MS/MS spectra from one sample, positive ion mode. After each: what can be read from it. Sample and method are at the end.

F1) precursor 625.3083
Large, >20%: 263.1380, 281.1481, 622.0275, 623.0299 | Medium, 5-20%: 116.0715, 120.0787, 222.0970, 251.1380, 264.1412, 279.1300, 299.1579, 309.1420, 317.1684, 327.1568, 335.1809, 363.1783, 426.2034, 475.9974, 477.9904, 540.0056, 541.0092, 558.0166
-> Ion C29H45N4O11+, likely [M+H]+ of C29H44N4O11; structure open. Some main peaks are unassigned, so the spectrum may be mixed. Retention time: 3.8 min.

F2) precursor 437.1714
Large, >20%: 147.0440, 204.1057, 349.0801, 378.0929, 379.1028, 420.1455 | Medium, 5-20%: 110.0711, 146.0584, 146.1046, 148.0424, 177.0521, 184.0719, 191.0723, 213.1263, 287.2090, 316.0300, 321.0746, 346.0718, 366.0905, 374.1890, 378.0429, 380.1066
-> Mass differences fit NH3 to 420.1455. Fragments with one fitting formula: 110.0711 C5H8N3+. No formula scored well. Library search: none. Retention time: 4.2 min.

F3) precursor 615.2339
Large, >20%: 177.0540 [C10H9O3+], 439.1824 | Medium, 5-20%: 117.0319, 145.0276 [C9H5O2+], 165.0911 [C10H13O2+], 178.0585, 246.1112, 359.1959 [C20H27N2O4+], 440.1877 | Small, <5%: 86.0982, 147.0519, 201.0533, 204.1013, 213.1190, 229.1490, 247.1135, 256.0602, 316.1113, 323.0872, 360.2048, 422.1542, 468.2491
-> Ion formula probably C34H35N2O9+. Retention time: 4.9 min.

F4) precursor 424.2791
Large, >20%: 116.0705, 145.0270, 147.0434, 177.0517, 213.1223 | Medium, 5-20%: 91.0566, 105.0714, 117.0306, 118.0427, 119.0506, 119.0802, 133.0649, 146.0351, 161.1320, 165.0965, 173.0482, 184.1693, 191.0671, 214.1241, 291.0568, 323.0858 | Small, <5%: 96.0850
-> Fragments with one fitting formula: 161.1320 C12H17+, 116.0705 C5H10NO2+. No formula scored well. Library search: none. Retention time: 4.6 min.

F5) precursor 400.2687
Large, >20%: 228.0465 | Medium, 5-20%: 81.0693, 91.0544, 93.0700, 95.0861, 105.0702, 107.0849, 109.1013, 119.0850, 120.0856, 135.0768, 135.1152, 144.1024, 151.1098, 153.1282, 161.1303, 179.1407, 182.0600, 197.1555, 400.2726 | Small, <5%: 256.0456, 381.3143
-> Ion formula probably C21H38NO6+. Some main peaks are unassigned, so the spectrum may be mixed. Retention time: 4.8 min.

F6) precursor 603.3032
Large, >20%: 116.0686, 200.0923 [C9H14NO4+], 227.1022 [C10H15N2O4+], 228.0856 [C10H14NO5+], 263.1387 [C14H19N2O3+], 295.1689 [C20H23O2+], 313.1744 [C15H25N2O5+], 341.1734 [C21H25O4+] | Medium, 5-20%: 86.0996, 120.0807 [C8H10N+], 130.0502 [C5H8NO3+], 147.0434 [C9H7O2+], 177.0516, 182.0808 [C9H12NO3+], 184.0577, 194.0901, 220.0926 [C7H14N3O5+], 251.1391 [C13H19N2O3+], 269.1487 [C13H21N2O4+], 314.1795, 438.2271 [C26H32NO5+], 488.2623
-> Ion C30H43N4O9+, likely [M+H]+ of C30H42N4O9; structure open. A better scan would help confirm this. Retention time: 4.6 min.

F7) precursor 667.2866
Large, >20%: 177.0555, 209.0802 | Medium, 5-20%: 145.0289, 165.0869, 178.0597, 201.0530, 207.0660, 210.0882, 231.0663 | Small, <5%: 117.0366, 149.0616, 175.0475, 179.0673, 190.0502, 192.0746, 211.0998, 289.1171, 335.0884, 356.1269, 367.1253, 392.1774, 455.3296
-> Ion formula probably C35H43N2O11+. Retention time: 4.2 min.

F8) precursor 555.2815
Large, >20%: 120.0804 [C8H10N+], 162.0546 [C9H8NO2+], 231.1120 [C13H15N2O2+] | Medium, 5-20%: 116.0694, 121.0815, 163.0576, 177.0539 [C10H9O3+], 180.0674 [C12H8N2+•], 232.1147, 237.1606 [C13H21N2O2+], 247.1439 [C14H19N2O2+], 263.1400, 275.1389 [C15H19N2O3+] | Small, <5%: 93.0724, 124.0748, 136.0715, 187.1454, 219.1503, 248.1415, 265.1523, 331.0766, 395.2947
-> Ion C29H39N4O7+, likely [M+H]+ of C29H38N4O7; structure open. Retention time: 4.8 min.
Structure candidates for C29H38N4O7 [M+H]+, most likely first: CC(C)CC(N)C(=O)NC(C(=O)NC(Cc1ccccc1)C(=O)N1CCCC1C(=O)O)C(O)c1ccc(O)cc1 (in silico): 14%; CC(C)CC(NC(=O)C(N)C(O)c1ccc(O)cc1)C(=O)NC(Cc1ccccc1)C(=O)N1CCCC1C(=O)O (in silico): 3%; other: 83%

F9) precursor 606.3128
Large, >20%: 120.0797 [C8H10N+], 177.0531 [C8H7N3O2+•], 206.1022 [C8H16NO5+], 231.0945, 263.1385 [C14H19N2O3+], 301.0728 | Medium, 5-20%: 116.0709 [C5H10NO2+], 146.0573, 174.0538, 187.1485 [C14H19+], 195.0737, 204.0868 [C8H14NO5+], 213.0866 [C9H13N2O4+], 215.1401, 250.1109, 265.1548 [C14H21N2O3+], 279.1701 [C15H23N2O3+], 293.1438, 299.1571, 302.0751, 308.1578, 313.1681
-> Ion formula probably C29H44N5O9+. Retention time: 3.8 min.

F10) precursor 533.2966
Large, >20%: 112.0756 [C6H10NO+], 116.0707 [C5H10NO2+], 120.0795, 130.0868 [C6H12NO2+], 132.0634, 225.1584, 243.1700 [C12H23N2O3+], 245.1466, 253.1563 [C16H19N3+•], 263.1409 [C17H17N3+•], 335.2352 | Medium, 5-20%: 86.0939, 147.0439 [C9H7O2+], 177.0520, 199.1464, 205.0981, 207.0657, 220.0951 [C10H12N4O2+•], 226.1614, 264.1438, 273.1468 [C15H19N3O2+•], 286.0809 [C14H12N3O4+]
-> Ion C27H41N4O7+, likely [M+H]+ of C27H40N4O7; structure open. Retention time: 3.8 min.

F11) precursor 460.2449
Large, >20%: 116.0714 [C5H10NO2+], 120.0819, 170.1176 [C9H16NO2+] | Medium, 5-20%: 86.0942, 102.0551 [C4H8NO2+], 110.0698, 120.0546 [C6H6N3+], 121.0836, 121.0995, 130.0519 [C8H6N2+•], 145.0264, 146.0632, 148.0609 [C5H10NO4+], 182.0898, 198.1098, 263.1368, 264.1208, 283.1070 [C16H15N2O3+] | Small, <5%: 115.0223, 136.0625, 256.1207, 295.0834
-> Ion C24H34N3O6+, likely [M+H]+ of C24H33N3O6; structure open. Class: Carboxylic acids and derivatives. A better scan would help confirm this. Retention time: 4.5 min.

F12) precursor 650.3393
Large, >20%: 247.1287 [C10H19N2O5+], 263.1385 [C14H19N2O3+], 360.2096 [C11H30N5O8+], 388.2072 [C17H30N3O7+] | Medium, 5-20%: 100.0768, 116.0667, 120.0827, 165.0898 [C8H11N3O+•], 177.0554 [C10H9O3+], 195.1525, 213.1575, 229.1170 [C8H15N5O3+•], 239.0988 [C6H15N4O6+], 241.1539 [C12H21N2O3+], 248.1310, 250.1275 [C10H20NO6+], 274.1374, 275.1454, 316.1865 [C14H26N3O5+], 342.2006 [C16H28N3O5+], 361.2135, 370.1943
-> Ion C31H48N5O10+, likely [M+H]+ of C31H47N5O10; structure open. Retention time: 3.9 min.

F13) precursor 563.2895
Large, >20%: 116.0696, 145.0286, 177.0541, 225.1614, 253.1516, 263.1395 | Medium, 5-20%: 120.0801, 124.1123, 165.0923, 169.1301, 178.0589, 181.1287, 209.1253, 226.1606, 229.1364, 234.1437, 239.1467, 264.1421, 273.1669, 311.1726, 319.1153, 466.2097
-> Fragments with one fitting formula: 124.1123 C8H14N+, 120.0801 C8H10N+. No formula scored well. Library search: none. Retention time: 4.7 min.

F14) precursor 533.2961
Large, >20%: 112.0752 [C6H10NO+], 116.0696 [C5H10NO2+], 120.0817, 132.0673 [C8H8N2+•], 145.0270, 177.0553 [C10H9O3+], 225.1594 [C12H21N2O2+], 243.1711 [C12H23N2O3+], 245.1474, 253.1522, 263.1396 [C14H19N2O3+], 273.1426, 533.2989 [precursor] | Medium, 5-20%: 86.0957 [C5H12N+], 130.0887, 175.1235 [C11H15N2+], 178.0589, 179.0561 [C7H7N4O2+], 244.1733, 254.1576, 264.1393, 271.1635
-> Ion C27H41N4O7+, likely [M+H]+ of C27H40N4O7; structure open. Retention time: 3.9 min.

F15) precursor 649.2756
Large, >20%: 167.0707 [C9H11O3+], 177.0551 [C10H9O3+], 201.0555, 213.0542 [C13H9O3+], 335.0913 [C20H15O5+], 336.0962, 355.1183 [C20H19O6+], 367.1180 [C21H19O6+], 368.1218 | Medium, 5-20%: 116.0750, 145.0290 [C9H5O2+], 155.0715, 165.0894, 168.0732, 202.0587, 214.0561, 231.0683 [C16H9NO+•], 303.0668, 304.0676, 385.1298 | Small, <5%: 320.0659, 323.0917 [C19H15O5+]
-> Ion C35H41N2O10+, likely [M+H]+ of C35H40N2O10; structure open. Retention time: 4.7 min.
Structure candidates for C35H40N2O10 [M+H]+, most likely first: COc1cc(C=CC(=O)NCCCCNC(=O)C=Cc2cc(OC)c3c(c2)C(CO)C(c2cc(OC)c(O)c(OC)c2)O3)ccc1O (in silico): 10%; other: 90%

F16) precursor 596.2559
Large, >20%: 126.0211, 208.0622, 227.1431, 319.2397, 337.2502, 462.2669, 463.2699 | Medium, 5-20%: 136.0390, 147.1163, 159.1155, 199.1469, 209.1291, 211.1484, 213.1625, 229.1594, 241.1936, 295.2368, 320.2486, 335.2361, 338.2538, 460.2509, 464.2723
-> Composition C26H46NO10S2+; not identified further. This ion alone may not settle the call. Retention time: 4.1 min.

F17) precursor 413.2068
Large, >20%: 145.0281 [C9H5O2+], 177.0540 [C10H9O3+] | Medium, 5-20%: 107.0481 [C7H7O+], 117.0329 [C8H5O+], 137.0592 [C8H9O2+], 146.0326, 147.0444 [C9H7O2+], 149.0639, 178.0556, 220.1348, 235.0557, 237.1572 | Small, <5%: 91.0532 [C7H7+], 110.0740, 116.0702, 119.0500, 148.0515, 159.1157, 163.0578, 237.0781, 250.1417, 267.1724
-> Ion C23H29N2O5+, likely [M+H]+ of C23H28N2O5; structure open. Retention time: 4.1 min.
Structure candidates for C23H28N2O5 [M+H]+, most likely first: COc1cc(C=CC(=O)NCCCCNC(=O)CCc2ccc(O)cc2)ccc1O (in silico): 15%; COc1cc(C=CC(=O)N(CCCCN)C(=O)CCc2ccc(O)cc2)ccc1O (in silico): 3%; other: 82%

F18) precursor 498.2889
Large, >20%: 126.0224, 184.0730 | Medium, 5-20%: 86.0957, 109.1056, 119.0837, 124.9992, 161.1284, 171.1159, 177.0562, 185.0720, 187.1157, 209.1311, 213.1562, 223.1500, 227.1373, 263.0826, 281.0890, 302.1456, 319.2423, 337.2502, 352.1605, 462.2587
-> Fragments with one fitting formula: 161.1284 C7H17N2O2+, 86.0957 C5H12N+. No formula scored well. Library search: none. Retention time: 4.4 min.

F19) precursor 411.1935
Large, >20%: 145.0287 [C9H5O2+], 147.0439 [C9H7O2+ coumaroyl acylium], 177.0546 [C10H9O3+ feruloyl acylium] | Medium, 5-20%: 117.0333 [C8H5O+], 119.0511, 149.0608, 178.0571, 228.0494, 235.1452, 265.1516 | Small, <5%: 91.0547, 105.0708, 109.1020, 146.0306, 148.0534, 150.0607, 177.0140, 183.1172, 190.1604, 201.1149, 218.1139, 248.1249
-> [M+H]+ of C23H26N2O5, probably COc1cc(C=CC(=O)NCCCCNC(=O)C=Cc2ccc(O)cc2)ccc1O. Class: Cinnamic acids and derivatives. Retention time: 4.2 min.
Structure candidates for C23H26N2O5 [M+H]+, most likely first: COc1cc(C=CC(=O)NCCCCNC(=O)C=Cc2ccc(O)cc2)ccc1O: 70%; Coumaroyl feruloylputrescine, COc1cc(C=CC(=O)N(CCCCN)C(=O)C=Cc2ccc(O)cc2)ccc1O: 4%; other: 26%

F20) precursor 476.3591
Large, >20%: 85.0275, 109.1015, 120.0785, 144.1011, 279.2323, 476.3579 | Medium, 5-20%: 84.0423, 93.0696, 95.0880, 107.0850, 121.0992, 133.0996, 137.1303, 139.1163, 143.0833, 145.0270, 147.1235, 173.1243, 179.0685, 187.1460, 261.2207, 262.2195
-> Ion formula probably C25H50NO7+. A better scan would help confirm this. Retention time: 4.5 min.

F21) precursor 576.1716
Large, >20%: 175.0387 [C10H7O3+], 207.0645 [C11H11O4+] | Medium, 5-20%: 147.0443 [C9H7O2+], 162.0499, 177.0527, 208.0676, 255.1699, 351.1047, 473.2977 | Small, <5%: 120.0836, 121.0967, 145.0297, 160.0418, 166.1548, 183.1825, 227.1495, 233.1597, 256.1709, 283.1626, 287.1566, 463.2721, 555.2673
-> Ion formula probably C27H30NO13+. A better scan would help confirm this. Retention time: 4.1 min.

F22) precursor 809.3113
Large, >20%: 177.0550 [C10H9O3+], 207.0652 [C11H11O4+], 265.1533 [C14H21N2O3+], 441.1992 [C21H31NO9+•] | Medium, 5-20%: 175.0386 [C10H7O3+], 178.0577, 208.0663, 263.1387 [C14H19N2O3+], 266.1593, 291.1334 [C15H19N2O4+], 369.1176 [C17H21O9+], 442.2046, 633.2661, 809.3062 [precursor] | Small, <5%: 117.0374, 145.0295, 176.0435, 231.0680, 248.1293, 277.2094, 634.2669, 635.2715
-> Ion formula probably C41H49N2O15+. Retention time: 4.5 min.

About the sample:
Organism or sample type: Mus musculus
Instrument: maXis
Preparation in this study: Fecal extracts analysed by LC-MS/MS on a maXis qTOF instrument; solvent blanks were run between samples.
Time: 48 hours
Method: maXis qTOF, LC-MS/MS
Treatment: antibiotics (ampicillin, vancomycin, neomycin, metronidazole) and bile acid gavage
Material: feces
Project: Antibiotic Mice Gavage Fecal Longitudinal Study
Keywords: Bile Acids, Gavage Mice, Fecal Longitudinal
